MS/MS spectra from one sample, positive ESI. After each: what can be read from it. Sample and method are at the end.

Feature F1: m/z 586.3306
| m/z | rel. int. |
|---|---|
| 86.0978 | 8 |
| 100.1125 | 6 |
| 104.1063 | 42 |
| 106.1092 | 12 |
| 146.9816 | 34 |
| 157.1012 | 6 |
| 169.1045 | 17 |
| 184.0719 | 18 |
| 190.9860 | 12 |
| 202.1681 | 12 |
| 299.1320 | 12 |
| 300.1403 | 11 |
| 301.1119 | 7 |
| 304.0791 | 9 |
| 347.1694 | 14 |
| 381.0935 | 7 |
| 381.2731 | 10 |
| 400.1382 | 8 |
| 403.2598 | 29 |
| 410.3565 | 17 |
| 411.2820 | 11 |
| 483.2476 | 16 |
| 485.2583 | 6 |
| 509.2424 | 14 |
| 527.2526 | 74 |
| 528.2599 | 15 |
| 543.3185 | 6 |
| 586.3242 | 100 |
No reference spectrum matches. No confident formula. Small ions: 157.1012 C12H13+, 104.1063 C5H14NO+, 100.1125 C6H14N+.

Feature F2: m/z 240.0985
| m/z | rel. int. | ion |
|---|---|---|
| 45.0332 | 2 |  |
| 60.0790 | 3 |  |
| 67.0534 | 5 | C5H7+ |
| 86.0964 | 56 | C5H12N+ |
| 98.9822 | 2 |  |
| 102.0890 | 5 |  |
| 104.1068 | 3 |  |
| 124.9990 | 100 | C2H6O4P+ |
| 166.0599 | 5 |  |
| 178.9174 | 5 |  |
| 181.0249 | 28 | C5H10O5P+ (loss of C3H9N) |
| 184.0720 | 9 | C5H15NO4P+ (loss of C3H4O) |
| 198.0540 | 2 |  |
| 240.0978 | 8 | precursor |
[M]+ of C8H19NO5P; a weak lead is C[N+](C)(C)CCOP(=O)(O)OCCC=O or something close to it. Class: Organic phosphoric acids and derivatives. (p = 0.50).
Ranked candidates: Glycero-3-phosphocholine, C[N+](C)(C)CCOP(=O)([O-])OCC(O)CO as [M+H-H2O]+: 30% | C[N+](C)(C)CCOP(=O)(O)OCCC=O as [M]+: 21% | C[N+](C)(C)CCOP(=O)([O-])OCC1CO1 as [M+H]+: 6% | 2-oxopropyl 2-(trimethylazaniumyl)ethyl phosphate, CC(=O)COP(=O)([O-])OCC[N+](C)(C)C as [M]+: 6% | none of these: 37%

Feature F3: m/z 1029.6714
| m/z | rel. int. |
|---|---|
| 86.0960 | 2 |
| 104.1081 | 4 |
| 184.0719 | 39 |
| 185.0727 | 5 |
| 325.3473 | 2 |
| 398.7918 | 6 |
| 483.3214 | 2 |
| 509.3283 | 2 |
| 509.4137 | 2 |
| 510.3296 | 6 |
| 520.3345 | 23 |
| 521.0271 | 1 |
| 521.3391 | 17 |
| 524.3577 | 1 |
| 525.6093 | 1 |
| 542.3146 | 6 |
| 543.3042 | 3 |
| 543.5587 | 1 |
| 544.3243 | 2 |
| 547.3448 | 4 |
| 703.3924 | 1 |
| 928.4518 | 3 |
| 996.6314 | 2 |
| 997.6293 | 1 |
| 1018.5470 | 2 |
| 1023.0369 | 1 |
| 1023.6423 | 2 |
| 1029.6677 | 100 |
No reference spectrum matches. No confident formula. Small ions: 104.1081 C5H14NO+, 86.0960 C5H12N+.

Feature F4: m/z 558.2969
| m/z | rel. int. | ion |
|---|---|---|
| 86.0960 | 30 | C5H12N+ |
| 104.1061 | 6 | C5H14NO+ |
| 162.9559 | 34 | C2H5KO4P+ |
| 164.0110 | 3 |  |
| 184.0695 | 5 |  |
| 203.0081 | 4 |  |
| 222.0211 | 5 |  |
| 223.0845 | 10 |  |
| 265.1034 | 2 |  |
| 334.1633 | 4 |  |
| 335.9635 | 10 |  |
| 337.2766 | 4 |  |
| 359.2593 | 5 | C23H35O3+ |
| 360.9711 | 3 |  |
| 435.0070 | 5 |  |
| 439.1925 | 4 |  |
| 468.2737 | 3 |  |
| 499.2192 | 100 | C23H41KO7P+ (loss of C3H9N) |
| 558.2963 | 50 | precursor |
Likely formula C26H50NO7P ([M+K]+, ion C26H50KNO7P+). (p = 0.72).

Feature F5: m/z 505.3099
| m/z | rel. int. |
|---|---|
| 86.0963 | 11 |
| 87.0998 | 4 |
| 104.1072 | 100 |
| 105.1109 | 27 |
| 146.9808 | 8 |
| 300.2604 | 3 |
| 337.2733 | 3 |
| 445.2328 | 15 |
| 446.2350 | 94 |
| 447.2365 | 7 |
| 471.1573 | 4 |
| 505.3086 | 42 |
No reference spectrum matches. Candidate ion formulas, none certain: C24H45N2O9+ (score 0.14, explains 65%). Precursor loses C3H9N to 446.2350. Small ions: 104.1072 C5H14NO+, 86.0963 C5H12N+.

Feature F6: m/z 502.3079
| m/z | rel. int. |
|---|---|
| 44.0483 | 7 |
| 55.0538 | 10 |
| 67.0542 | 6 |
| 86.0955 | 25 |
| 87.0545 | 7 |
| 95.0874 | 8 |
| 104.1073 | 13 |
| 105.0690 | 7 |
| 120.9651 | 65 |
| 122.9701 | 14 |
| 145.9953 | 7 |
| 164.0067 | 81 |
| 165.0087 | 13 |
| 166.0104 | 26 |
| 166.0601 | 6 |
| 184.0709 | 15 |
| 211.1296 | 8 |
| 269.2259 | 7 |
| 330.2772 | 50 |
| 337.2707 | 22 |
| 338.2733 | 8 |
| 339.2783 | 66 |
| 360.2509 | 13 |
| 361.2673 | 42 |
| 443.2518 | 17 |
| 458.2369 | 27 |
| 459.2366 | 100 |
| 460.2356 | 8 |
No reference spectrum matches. No confident formula. Small ions: 104.1073 C5H14NO+, 87.0545 C3H7N2O+, 86.0955 C5H12N+, 67.0542 C5H7+, 55.0538 C4H7+, 44.0483 C2H6N+.

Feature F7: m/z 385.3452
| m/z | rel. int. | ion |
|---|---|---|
| 45.0323 | 4 |  |
| 56.0470 | 2 |  |
| 81.0686 | 4 |  |
| 84.0811 | 100 | C5H10N+ |
| 95.0839 | 8 |  |
| 130.0860 | 16 | C6H12NO2+ |
| 147.1116 | 10 | C6H15N2O2+ |
| 241.1888 | 4 |  |
| 355.1523 | 6 |  |
| 385.3430 | 4 | precursor |
Likely formula C22H44N2O3 ([M+H]+, ion C22H45N2O3+). Class: Carboxylic acids and derivatives. (p = 0.96).
Ranked candidates for C22H44N2O3 [M+H]+: 2-amino-6-(hexadecanoylamino)hexanoic acid, CCCCCCCCCCCCCCCC(=O)NCCCCC(N)C(=O)O: 18% | Lys-C16:0, CCCCCCCCCCCCCCCC(=O)NC(CCCCN)C(=O)O: 12% | none of these: 70%

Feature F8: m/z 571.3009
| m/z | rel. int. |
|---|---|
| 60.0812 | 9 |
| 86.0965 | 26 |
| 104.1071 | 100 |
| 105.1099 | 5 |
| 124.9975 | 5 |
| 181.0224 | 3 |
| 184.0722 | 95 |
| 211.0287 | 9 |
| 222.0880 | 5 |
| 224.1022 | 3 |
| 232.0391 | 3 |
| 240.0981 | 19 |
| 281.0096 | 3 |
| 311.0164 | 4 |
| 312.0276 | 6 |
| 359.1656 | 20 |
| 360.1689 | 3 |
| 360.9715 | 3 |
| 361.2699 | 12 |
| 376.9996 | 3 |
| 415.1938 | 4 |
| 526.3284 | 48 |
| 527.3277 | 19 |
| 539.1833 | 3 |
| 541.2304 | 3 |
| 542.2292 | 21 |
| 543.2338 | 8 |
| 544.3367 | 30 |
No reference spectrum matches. No confident formula. Small ions: 104.1071 C5H14NO+, 86.0965 C5H12N+, 60.0812 C3H10N+.

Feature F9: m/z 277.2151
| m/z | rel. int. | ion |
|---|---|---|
| 57.0695 | 19 | C4H9+ |
| 69.0702 | 28 | C5H9+ |
| 79.0541 | 16 | C6H7+ |
| 81.0700 | 100 | C6H9+ |
| 91.0558 | 11 |  |
| 93.0705 | 30 | C7H9+ |
| 107.0838 | 7 |  |
| 109.0991 | 9 |  |
| 119.0861 | 28 | C9H11+ |
| 124.1158 | 15 |  |
| 129.0691 | 33 | C10H9+ |
| 133.1011 | 76 | C10H13+ |
| 135.1161 | 54 | C10H15+ |
| 145.0970 | 14 |  |
| 147.1175 | 26 | C11H15+ |
| 158.9764 | 8 |  |
| 159.1081 | 9 |  |
| 161.1323 | 5 | C12H17+ |
| 165.0895 | 17 | C10H13O2+ |
| 171.1149 | 28 |  |
| 175.1447 | 18 |  |
| 187.1476 | 12 | C14H19+ (loss of C4H10O2) |
| 189.1611 | 40 |  |
| 217.1857 | 22 |  |
| 231.2079 | 34 |  |
Likely formula C18H28O2 ([M+H]+, ion C18H29O2+). (p = 0.83).
Ranked candidates for C18H28O2 [M+H]+: CC1C=C2CCC3C(C)(C(=O)O)CCCC3(C)C2CC1: 6% | Bolandiol, CC12CCC3C4CCC(O)C=C4CCC3C1CCC2O: 5% | none of these: 89%

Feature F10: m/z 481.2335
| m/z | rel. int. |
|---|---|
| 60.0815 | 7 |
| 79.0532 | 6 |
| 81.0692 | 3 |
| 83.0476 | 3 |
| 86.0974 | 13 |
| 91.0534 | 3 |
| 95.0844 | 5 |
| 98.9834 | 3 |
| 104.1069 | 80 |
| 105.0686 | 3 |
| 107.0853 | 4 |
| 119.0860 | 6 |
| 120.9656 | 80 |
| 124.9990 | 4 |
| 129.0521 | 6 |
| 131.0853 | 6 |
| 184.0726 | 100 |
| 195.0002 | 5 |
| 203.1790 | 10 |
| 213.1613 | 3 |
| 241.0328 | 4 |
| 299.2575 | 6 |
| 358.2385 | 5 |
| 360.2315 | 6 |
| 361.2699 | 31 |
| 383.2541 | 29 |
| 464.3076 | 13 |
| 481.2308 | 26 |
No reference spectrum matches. No confident formula. Precursor loses H3PO4 to 383.2541. Small ions: 131.0853 C10H11+, 119.0860 C9H11+, 104.1069 C5H14NO+, 86.0974 C5H12N+, 60.0815 C3H10N+.

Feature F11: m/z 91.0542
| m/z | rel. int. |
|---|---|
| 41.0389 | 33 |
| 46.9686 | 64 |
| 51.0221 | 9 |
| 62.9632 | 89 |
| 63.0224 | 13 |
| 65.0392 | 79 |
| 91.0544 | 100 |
Ion formula probably C7H7+. The call may need more than this one scan.

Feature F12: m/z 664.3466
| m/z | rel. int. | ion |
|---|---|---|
| 44.0505 | 4 | C2H6N+ |
| 81.0701 | 6 | C6H9+ |
| 106.0628 | 4 |  |
| 122.0609 | 5 | C7H8NO+ |
| 140.0699 | 9 | C7H10NO2+ |
| 149.0949 | 2 |  |
| 152.0698 | 20 | C8H10NO2+ |
| 170.0782 | 2 |  |
| 188.0898 | 20 |  |
| 206.0986 | 6 |  |
| 220.0367 | 7 | C7H11NO5P+ |
| 286.9859 | 2 |  |
| 294.0714 | 6 | C10H17NO7P+ |
| 304.0790 | 3 |  |
| 306.0723 | 3 |  |
| 353.0362 | 3 |  |
| 361.2729 | 52 | C23H37O3+ |
| 502.2901 | 6 | C25H45NO7P+ |
| 562.2920 | 21 | C30H45NO7P+ |
| 563.2984 | 4 |  |
| 580.3008 | 100 | C30H47NO8P+ (loss of CH8O4) |
| 581.3002 | 13 |  |
| 592.2963 | 2 |  |
| 610.3106 | 18 | C31H49NO9P+ (loss of 3 H2O) |
| 628.3235 | 19 | C31H51NO10P+ (loss of 2 H2O) |
| 629.3291 | 3 |  |
| 646.3298 | 11 | C31H53NO11P+ (loss of H2O) |
| 664.3448 | 8 | precursor |
Likely formula C31H54NO12P ([M+H]+, ion C31H55NO12P+). (p = 0.78).
Ranked candidates for C31H54NO12P [M+H]+: CCCCCC=CCC=CCC=CCC=CCCCC(=O)OC(CO)COP(=O)(O)OCCNCC1(O)OCC(O)C(O)C1O (in silico): 13% | CCCCCC=CCC=CCC=CCC=CCCCC(=O)OCC(O)COP(=O)(O)OCCNCC1(O)OCC(O)C(O)C1O (in silico): 6% | none of these: 81%

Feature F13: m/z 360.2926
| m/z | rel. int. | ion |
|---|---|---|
| 55.0543 | 63 | C4H7+ |
| 57.0338 | 44 | C3H5O+ |
| 57.0703 | 100 | C4H9+ |
| 61.0117 | 61 | C2H5S+ |
| 67.0545 | 66 | C5H7+ |
| 69.0705 | 60 | C5H9+ |
| 71.0861 | 38 | C5H11+ |
| 79.0546 | 88 | C6H7+ |
| 81.0698 | 85 | C6H9+ |
| 83.0857 | 34 | C6H11+ |
| 85.1010 | 51 | C6H13+ |
| 91.0545 | 48 | C7H7+ |
| 93.0696 | 37 | C7H9+ |
| 95.0857 | 93 | C7H11+ |
| 97.0657 | 46 | C6H9O+ |
| 97.1014 | 66 | C7H13+ |
| 107.0863 | 43 | C8H11+ |
| 109.1009 | 52 | C8H13+ |
| 119.0852 | 57 | C9H11+ |
| 121.1013 | 52 | C9H13+ |
| 123.1174 | 34 | C9H15+ |
| 125.0960 | 31 | C8H13O+ |
| 129.0534 | 29 |  |
| 133.1001 | 48 | C10H13+ |
| 135.1174 | 61 | C10H15+ |
| 163.1480 | 33 | C12H19+ |
| 181.1571 | 44 | C12H21O+ |
| 247.2392 | 44 |  |
Ion formula probably C20H42NO2S+. (p = 0.56).

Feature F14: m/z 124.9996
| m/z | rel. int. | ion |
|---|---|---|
| 45.0344 | 100 | C2H5O+ (loss of HPO3) |
| 55.0544 | 6 |  |
| 62.9613 | 2 |  |
| 65.0397 | 3 |  |
| 80.9741 | 48 | H2O3P+ (loss of C2H4O) |
| 83.9280 | 3 |  |
| 98.9842 | 97 | H4O4P+ (loss of C2H2) |
| 125.0008 | 17 | precursor |
Likely formula C2H5O4P ([M+H]+, ion C2H6O4P+). (p = 0.74).
Ranked candidates: O=P1(O)OCCO1 as [M+H]+: 39% | 2-Hydroxyethyl phosphate, O=P(O)(O)OCCO as [M+H-H2O]+: 8% | none of these: 53%

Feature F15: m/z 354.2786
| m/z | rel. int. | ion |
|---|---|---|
| 44.0504 | 12 | C2H6N+ |
| 55.0177 | 4 | C3H3O+ |
| 55.0542 | 9 | C4H7+ |
| 67.0542 | 17 | C5H7+ |
| 79.0549 | 16 | C6H7+ |
| 81.0685 | 11 | C6H9+ |
| 85.0526 | 4 |  |
| 91.0386 | 4 |  |
| 91.0527 | 7 | C7H7+ |
| 93.0580 | 4 |  |
| 93.0700 | 12 | C7H9+ |
| 95.0865 | 9 | C7H11+ |
| 98.0595 | 21 | C5H8NO+ |
| 105.0694 | 6 | C8H9+ |
| 107.0857 | 9 | C8H11+ |
| 119.0857 | 12 | C9H11+ |
| 124.0746 | 4 | C7H10NO+ |
| 125.0829 | 4 |  |
| 133.0988 | 9 |  |
| 136.0818 | 5 |  |
| 145.0999 | 8 | C11H13+ |
| 147.1154 | 5 | C11H15+ |
| 149.1322 | 5 | C11H17+ |
| 178.1194 | 4 |  |
| 185.1281 | 4 |  |
| 187.1079 | 5 |  |
| 224.0824 | 4 |  |
| 354.2769 | 100 | precursor |
Ion formula probably C24H36NO+. (p = 0.59).

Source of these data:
Source: Homo sapiens
MS platform: 6545 Q-TOF LC/MS
Study: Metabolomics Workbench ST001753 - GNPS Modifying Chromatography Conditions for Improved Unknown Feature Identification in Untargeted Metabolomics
Tags: GNPS
